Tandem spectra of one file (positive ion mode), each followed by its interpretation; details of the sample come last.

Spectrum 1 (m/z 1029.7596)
(79.055,11) C6H7+
(81.070,36) C6H9+
(82.074,4)
(83.087,18) C6H11+
(85.102,6) C6H13+
(91.055,4) C7H7+
(93.071,13) C7H9+
(95.085,47) C7H11+
(97.102,5) C7H13+
(107.086,7) C8H11+
(109.102,23)
(121.102,4) C9H13+
(123.118,10)
(133.103,6)
(137.134,4)
(149.134,6)
(161.134,5)
(169.028,11)
(275.202,5) C18H27O2+
(307.231,4)
(313.279,4)
(335.265,13)
(447.353,4)
(575.503,100)
(576.507,75)
(577.507,20)
(1029.773,16)
Annotation: Ion formula probably C59H106NaO12+. Another ion of the same compound would help confirm this. It comes off at 6.5 min.

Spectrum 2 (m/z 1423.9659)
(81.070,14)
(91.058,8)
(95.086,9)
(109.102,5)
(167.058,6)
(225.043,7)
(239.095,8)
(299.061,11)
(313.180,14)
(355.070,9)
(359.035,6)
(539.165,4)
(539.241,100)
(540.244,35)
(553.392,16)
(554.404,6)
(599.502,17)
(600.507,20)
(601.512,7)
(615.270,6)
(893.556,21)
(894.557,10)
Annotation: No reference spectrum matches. No confident formula. Small ions: 95.086 C7H11+, 81.070 C6H9+. It comes off at 6.6 min.

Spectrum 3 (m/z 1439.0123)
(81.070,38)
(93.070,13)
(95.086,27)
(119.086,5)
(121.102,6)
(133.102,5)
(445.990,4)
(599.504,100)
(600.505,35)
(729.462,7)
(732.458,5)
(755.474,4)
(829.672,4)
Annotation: Ion formula probably C80H146NO16P2+. Another ion of the same compound would help confirm this. Much of the strong signal is not assigned to this ion. It comes off at 6.8 min.

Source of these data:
Organism: Zea mays with Bacillus subtilis
Instrument: Q-Exactive
Preparation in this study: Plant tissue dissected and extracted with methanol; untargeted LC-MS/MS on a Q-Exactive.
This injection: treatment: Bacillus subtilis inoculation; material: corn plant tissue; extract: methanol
Study: Corn-Bacillus Interaction V
